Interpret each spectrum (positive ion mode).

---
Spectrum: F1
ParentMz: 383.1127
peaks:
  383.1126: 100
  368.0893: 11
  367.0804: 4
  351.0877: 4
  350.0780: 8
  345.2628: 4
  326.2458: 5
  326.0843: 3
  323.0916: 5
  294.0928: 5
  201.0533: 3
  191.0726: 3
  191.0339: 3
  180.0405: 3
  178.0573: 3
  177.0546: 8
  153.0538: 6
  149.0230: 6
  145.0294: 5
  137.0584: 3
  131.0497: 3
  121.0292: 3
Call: Neutral losses: C2H4O2 to 323.0916. Best ion formula, uncertain: C21H19O7+. A better scan would help confirm this. (p = 0.70). RT 300 s.
Chance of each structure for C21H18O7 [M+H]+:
COc1ccc2c(COC(=O)C=Cc3ccc(O)c(OC)c3)cc(=O)oc2c1 6%
COc1c2c(cc3occ(-c4cc(O)c(O)cc4O)c(=O)c13)OC(C)(C)C=C2 3%
Sarothranol, COc1c(-c2ccc(O)c(O)c2)oc2cc3c(c(O)c2c1=O)C=CC(C)(C)O3 3%
COc1cc(C=CC(=O)C(=O)C(=O)C=Cc2ccc(O)c(OC)c2)ccc1O 3%
not listed 85%

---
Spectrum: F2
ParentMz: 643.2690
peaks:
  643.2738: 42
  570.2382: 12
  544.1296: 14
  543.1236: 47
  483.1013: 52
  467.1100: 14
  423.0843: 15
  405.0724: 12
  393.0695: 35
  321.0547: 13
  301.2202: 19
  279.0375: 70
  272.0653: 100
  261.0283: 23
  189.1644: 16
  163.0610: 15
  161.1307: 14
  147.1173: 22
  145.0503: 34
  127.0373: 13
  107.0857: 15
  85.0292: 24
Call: Low-mass fragments fit 147.1173 C11H15+, 107.0857 C8H11+. Formula: undetermined. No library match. RT 293 s.

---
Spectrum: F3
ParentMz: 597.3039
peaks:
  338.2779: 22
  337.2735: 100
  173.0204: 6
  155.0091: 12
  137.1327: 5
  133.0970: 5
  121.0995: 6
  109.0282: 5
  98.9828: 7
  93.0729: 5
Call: A weak lead: LPI 18:2, C27H49O12P, [M+H]+. A better scan would help confirm this. (p = 0.64). RT 396 s.

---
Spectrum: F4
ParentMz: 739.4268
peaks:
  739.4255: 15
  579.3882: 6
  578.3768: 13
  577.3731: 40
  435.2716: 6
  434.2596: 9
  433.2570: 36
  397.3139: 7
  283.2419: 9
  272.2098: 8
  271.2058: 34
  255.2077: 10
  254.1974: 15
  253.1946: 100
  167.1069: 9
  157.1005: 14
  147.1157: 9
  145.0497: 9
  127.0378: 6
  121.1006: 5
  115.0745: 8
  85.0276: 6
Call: Neutral losses: C6H10O5 to 577.3731. [M+H-H2O]+ of C39H64O14; a weak lead is CC(CCC1(O)OC2CC3C4CC=C5CC(OC6OC(CO)C(O)C(O)C6O)CCC5(C)C4CCC3(C)C2C1C)COC1OC(CO)C(O)C(O)C1O or something close to it. Class: Steroids and steroid derivatives. (p = 0.51). RT 279 s.
Chance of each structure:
CC(CCC1(O)OC2CC3C4CC=C5CC(OC6OC(CO)C(O)C(O)C6O)CCC5(C)C4CCC3(C)C2C1C)COC1OC(CO)C(O)C(O)C1O as [M+H-H2O]+ 13%
Funkioside C, CC1CCC2(OC1)OC1CC3C4CC=C5CC(OC6OC(CO)C(OC7OC(CO)C(O)C(O)C7O)C(O)C6O)CCC5(C)C4CCC3(C)C1C2C as [M+H]+ 13%
Melongoside F, CC1CCC2(OC1)OC1CC3C4CC=C5CC(OC6OC(CO)C(O)C(O)C6OC6OC(CO)C(O)C(O)C6O)CCC5(C)C4CCC3(C)C1C2C as [M+H]+ 7%
CC1CCC2(OC1)OC1CC3C4CC=C5CC(OC6OC(CO)C(O)C(OC7OC(CO)C(O)C(O)C7O)C6O)CCC5(C)C4CCC3(C)C1C2C as [M+H]+ 4%
not listed 63%

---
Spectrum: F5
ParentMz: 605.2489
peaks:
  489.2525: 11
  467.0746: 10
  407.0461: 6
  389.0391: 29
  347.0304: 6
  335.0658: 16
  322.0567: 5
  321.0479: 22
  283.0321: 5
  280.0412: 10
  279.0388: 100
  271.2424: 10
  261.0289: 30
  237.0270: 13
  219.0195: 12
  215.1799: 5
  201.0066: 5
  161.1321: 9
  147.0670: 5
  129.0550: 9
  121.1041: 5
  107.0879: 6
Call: Low-mass fragments fit 161.1321 C12H17+, 129.0550 C6H9O3+. Formula: undetermined. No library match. RT 302 s.

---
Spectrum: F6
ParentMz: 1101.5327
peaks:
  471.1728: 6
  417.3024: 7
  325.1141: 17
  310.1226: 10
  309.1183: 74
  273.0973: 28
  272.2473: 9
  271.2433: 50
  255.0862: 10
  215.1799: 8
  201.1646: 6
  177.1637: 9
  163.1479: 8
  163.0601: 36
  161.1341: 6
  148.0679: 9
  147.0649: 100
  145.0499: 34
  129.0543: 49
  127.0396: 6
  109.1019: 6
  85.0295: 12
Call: Peaks explained: 309.1183 C12H21O9+, 147.0649 C6H11O4+, 129.0543 C6H9O3+. [M+H]+ of C50H84O26; a weak lead is C=CC(C)(CCC=C(C)CCC=C(C)CCC=C(C)COC1OC(COC2OC(C)C(O)C(O)C2O)C(O)C(O)C1OC1OC(CO)C(O)C(O)C1O)OC1OC(CO)C(OC2OC(CO)C(O)C(O)C2O)C(O)C1O or something close to it. (p = 0.53). RT 287 s.
Chance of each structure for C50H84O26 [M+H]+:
C=CC(C)(CCC=C(C)CCC=C(C)CCC=C(C)COC1OC(COC2OC(C)C(O)C(O)C2O)C(O)C(O)C1OC1OC(CO)C(O)C(O)C1O)OC1OC(CO)C(O)C(O)C1OC1OC(CO)C(O)C(O)C1O 20%
Capsianoside III, C=CC(C)(CCC=C(C)CCC=C(C)CCC=C(C)COC1OC(CO)C(O)C(O)C1OC1OC(COC2OC(C)C(O)C(O)C2O)C(O)C(O)C1O)OC1OC(CO)C(O)C(O)C1OC1OC(CO)C(O)C(O)C1O 17%
C=CC(C)(CCC=C(C)CCC=C(C)CCC=C(C)COC1OC(COC2OC(C)C(O)C(O)C2O)C(O)C(O)C1OC1OC(CO)C(O)C(O)C1O)OC1OC(CO)C(OC2OC(CO)C(O)C(O)C2O)C(O)C1O 5%
C=CC(C)(CCC=C(C)CCC=C(C)C(O)CC=C(C)COC1OC(COC2OC(C)C(O)C(O)C2O)C(OC2OC(C)C(O)C(O)C2O)C(O)C1O)OC1OC(CO)C(O)C(O)C1OC1OC(CO)C(O)C(O)C1O 4%
not listed 54%

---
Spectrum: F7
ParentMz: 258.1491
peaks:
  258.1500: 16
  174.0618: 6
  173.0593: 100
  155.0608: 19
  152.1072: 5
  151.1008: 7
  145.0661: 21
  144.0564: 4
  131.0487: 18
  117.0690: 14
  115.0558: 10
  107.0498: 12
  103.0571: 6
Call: Best ion formula, uncertain: C16H20NO2+. A better scan would help confirm this. (p = 0.86). RT 314 s.

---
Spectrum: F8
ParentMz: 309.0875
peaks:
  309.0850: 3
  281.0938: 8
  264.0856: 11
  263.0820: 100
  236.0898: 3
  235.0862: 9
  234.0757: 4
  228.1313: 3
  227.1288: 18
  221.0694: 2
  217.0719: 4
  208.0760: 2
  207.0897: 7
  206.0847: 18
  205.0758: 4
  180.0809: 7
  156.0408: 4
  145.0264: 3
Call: Neutral losses: CH2O2 to 263.0820. [M+H]+ of C17H12N2O4, probably Flazin, O=C(O)c1cc2c([nH]c3ccccc32)c(-c2ccc(CO)o2)n1. (p = 0.80). RT 275 s.
Chance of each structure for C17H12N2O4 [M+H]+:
Flazin, O=C(O)c1cc2c([nH]c3ccccc32)c(-c2ccc(CO)o2)n1 80%
not listed 20%

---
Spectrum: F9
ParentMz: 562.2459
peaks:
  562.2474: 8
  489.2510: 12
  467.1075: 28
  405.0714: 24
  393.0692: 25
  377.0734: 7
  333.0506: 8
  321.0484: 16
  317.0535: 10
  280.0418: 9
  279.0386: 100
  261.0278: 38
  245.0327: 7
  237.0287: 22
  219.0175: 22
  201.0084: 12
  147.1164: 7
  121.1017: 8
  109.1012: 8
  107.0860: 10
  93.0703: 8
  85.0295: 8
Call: Low-mass fragments fit 147.1164 C11H15+, 121.1017 C9H13+, 109.1012 C8H13+, 107.0860 C8H11+, 93.0703 C7H9+. Formula: undetermined. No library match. RT 298 s.

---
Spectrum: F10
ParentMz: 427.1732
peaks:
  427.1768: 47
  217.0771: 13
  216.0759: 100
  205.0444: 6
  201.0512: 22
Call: Likely formula C22H28O7 ([M+Na]+, ion C22H28NaO7+). A better scan would help confirm this. (p = 0.91). RT 366 s.

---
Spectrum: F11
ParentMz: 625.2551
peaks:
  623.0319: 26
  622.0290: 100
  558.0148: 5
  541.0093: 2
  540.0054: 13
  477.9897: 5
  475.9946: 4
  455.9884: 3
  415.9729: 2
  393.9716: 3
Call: Best ion formula, uncertain: C36H37N2O8+. Much of the strong signal is not assigned to this ion. RT 289 s.

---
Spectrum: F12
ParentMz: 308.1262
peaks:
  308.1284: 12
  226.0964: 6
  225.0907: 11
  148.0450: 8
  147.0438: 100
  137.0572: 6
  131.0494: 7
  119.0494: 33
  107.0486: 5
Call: [M+Na]+ of C17H19NO3, probably Piperine, O=C(C=CC=Cc1ccc2c(c1)OCO2)N1CCCCC1. Class: Benzodioxoles. This ion alone may not settle the call. (p = 0.87). RT 362 s.

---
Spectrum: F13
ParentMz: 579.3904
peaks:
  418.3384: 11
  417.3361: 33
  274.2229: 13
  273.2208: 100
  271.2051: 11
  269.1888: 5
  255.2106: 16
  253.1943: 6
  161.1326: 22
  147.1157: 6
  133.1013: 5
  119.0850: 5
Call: Neutral losses: C6H10O5 to 417.3361. Likely Timosaponin a1, CC1CCC2(OC1)OC1CC3C4CCC5CC(OC6OC(CO)C(O)C(O)C6O)CCC5(C)C4CCC3(C)C1C2C or a close isomer (C33H54O8, [M+H]+). (p = 0.70). RT 307 s.
Chance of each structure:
Timosaponin a1, CC1CCC2(OC1)OC1CC3C4CCC5CC(OC6OC(CO)C(O)C(O)C6O)CCC5(C)C4CCC3(C)C1C2C as [M+H]+ 20%
Asparagoside B, CC(CCC1(O)OC2CC3C4CCC5CC(O)CCC5(C)C4CCC3(C)C2C1C)COC1OC(CO)C(O)C(O)C1O as [M+H-H2O]+ 7%
not listed 73%

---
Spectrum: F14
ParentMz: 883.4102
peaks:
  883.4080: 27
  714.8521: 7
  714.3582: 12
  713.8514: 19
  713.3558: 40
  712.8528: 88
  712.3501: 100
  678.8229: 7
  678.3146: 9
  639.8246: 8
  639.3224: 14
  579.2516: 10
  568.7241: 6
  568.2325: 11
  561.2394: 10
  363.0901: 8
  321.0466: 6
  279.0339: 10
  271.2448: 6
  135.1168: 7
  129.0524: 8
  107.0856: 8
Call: Low-mass fragments fit 135.1168 C10H15+, 107.0856 C8H11+. Formula: undetermined. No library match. RT 324 s.

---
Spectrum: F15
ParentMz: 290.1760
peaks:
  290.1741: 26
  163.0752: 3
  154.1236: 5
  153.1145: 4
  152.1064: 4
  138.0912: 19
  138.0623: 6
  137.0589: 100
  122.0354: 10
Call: Ion formula C17H24NO3+; adduct and structure open. A better scan would help confirm this. (p = 0.92). RT 311 s.

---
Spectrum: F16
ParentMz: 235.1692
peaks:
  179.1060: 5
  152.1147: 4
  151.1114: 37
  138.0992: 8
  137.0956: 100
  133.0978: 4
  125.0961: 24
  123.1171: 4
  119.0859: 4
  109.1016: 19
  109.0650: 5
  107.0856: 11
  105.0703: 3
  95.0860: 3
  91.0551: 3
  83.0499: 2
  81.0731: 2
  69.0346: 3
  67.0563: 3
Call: Likely formula C15H22O2 ([M+H]+, ion C15H23O2+). (p = 0.88). RT 357 s.
Chance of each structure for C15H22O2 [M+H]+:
CC(C)=CC(=O)CC(C)C1CCC(C)=CC1=O 29%
not listed 71%

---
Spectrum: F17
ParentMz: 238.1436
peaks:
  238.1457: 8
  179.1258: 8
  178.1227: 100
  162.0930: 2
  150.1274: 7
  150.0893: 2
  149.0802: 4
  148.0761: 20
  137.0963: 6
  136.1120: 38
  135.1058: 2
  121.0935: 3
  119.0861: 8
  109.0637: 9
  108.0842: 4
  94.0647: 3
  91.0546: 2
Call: Neutral losses: C2H4O2 to 178.1227. Fragment formulas: 178.1227 C11H16NO+, 148.0761 C9H10NO+, 136.1120 C9H14N+, 119.0861 C9H11+. Likely formula C13H19NO3 ([M+H]+, ion C13H20NO3+). (p = 0.86). RT 326 s.

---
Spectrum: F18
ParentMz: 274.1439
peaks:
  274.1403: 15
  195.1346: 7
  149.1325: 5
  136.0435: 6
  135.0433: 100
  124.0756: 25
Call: Peaks explained: 149.1325 C11H17+, 135.0433 C8H7O2+, 124.0756 C7H10NO+. [M+H]+ of C16H19NO3, probably Piperamide-C5:1, O=C(C=CCCc1ccc2c(c1)OCO2)N1CCCC1. (p = 0.71). RT 332 s.
Chance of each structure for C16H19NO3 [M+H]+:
Piperamide-C5:1, O=C(C=CCCc1ccc2c(c1)OCO2)N1CCCC1 71%
not listed 29%

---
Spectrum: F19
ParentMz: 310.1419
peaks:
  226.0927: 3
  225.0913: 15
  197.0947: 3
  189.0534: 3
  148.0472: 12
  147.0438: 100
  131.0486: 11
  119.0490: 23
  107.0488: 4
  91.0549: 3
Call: [M+Na]+ of C17H21NO3, probably Piperanine, O=C(C=CCCc1ccc2c(c1)OCO2)N1CCCCC1. This ion alone may not settle the call. (p = 0.79). RT 358 s.

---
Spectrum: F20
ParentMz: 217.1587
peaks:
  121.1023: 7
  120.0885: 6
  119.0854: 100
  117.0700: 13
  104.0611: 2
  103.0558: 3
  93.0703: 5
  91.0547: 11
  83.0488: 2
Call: Fragments: 119.0854 C9H11+, 117.0700 C9H9+. [M+H]+ of C15H20O; a weak lead is ar-Turmerone, CC(C)=CC(=O)CC(C)c1ccc(C)cc1 or something close to it. (p = 0.50). RT 341 s.
Chance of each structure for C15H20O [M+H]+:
ar-Turmerone, CC(C)=CC(=O)CC(C)c1ccc(C)cc1 47%
not listed 53%

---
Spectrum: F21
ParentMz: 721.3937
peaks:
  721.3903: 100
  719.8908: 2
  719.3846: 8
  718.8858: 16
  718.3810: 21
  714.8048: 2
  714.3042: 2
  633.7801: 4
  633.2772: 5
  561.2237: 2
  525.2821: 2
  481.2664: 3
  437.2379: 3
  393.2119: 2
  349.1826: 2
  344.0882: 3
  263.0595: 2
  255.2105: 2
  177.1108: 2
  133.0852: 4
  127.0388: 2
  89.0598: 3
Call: Low-mass fragments fit 127.0388 C6H7O3+, 89.0598 C4H9O2+. Formula: undetermined. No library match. RT 270 s.

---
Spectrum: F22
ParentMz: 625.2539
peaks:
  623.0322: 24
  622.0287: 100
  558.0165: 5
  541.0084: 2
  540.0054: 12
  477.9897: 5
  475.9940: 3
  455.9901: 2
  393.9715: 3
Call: Best ion formula, uncertain: C36H37N2O8+. Much of the strong signal is not assigned to this ion. RT 321 s.

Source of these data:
Source given for the study: food metagenome
Acquired on: maXis
Study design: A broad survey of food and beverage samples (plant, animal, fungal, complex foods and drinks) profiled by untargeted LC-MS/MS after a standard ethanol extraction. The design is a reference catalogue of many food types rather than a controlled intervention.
Sample metadata: method: C18 reverse phase UHPLC, ESI positive, Bruker maXis impact HD; material: spice_mix_indian; food category: food_source_plant; setting: solid material, frozen; extract: ethanol-water (19:1)
Study: GFOP - Food - Beverage - Data set 1
MassIVE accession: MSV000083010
